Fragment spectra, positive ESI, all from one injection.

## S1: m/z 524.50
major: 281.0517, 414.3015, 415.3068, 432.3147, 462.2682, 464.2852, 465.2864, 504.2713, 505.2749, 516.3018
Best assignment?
Likely siloxane background ion. This scan alone may not settle the call. Confidence 0.93. RT 11.4 min.

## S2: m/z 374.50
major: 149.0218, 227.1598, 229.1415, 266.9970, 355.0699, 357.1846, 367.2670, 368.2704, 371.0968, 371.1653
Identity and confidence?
Likely siloxane background ion. This scan alone may not settle the call. Confidence 0.93. RT 11.4 min.

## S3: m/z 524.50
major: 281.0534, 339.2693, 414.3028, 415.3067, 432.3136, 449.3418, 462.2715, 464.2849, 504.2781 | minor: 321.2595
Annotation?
Likely siloxane background ion. This scan alone may not settle the call. Confidence 0.93. RT 11.4 min.

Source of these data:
Organism: Homo sapiens
Instrument: TripleTOF 5600+
Sample: material: serum; clinical group: NASH with hepatocellular carcinoma; method: SWATH positive mode
Project: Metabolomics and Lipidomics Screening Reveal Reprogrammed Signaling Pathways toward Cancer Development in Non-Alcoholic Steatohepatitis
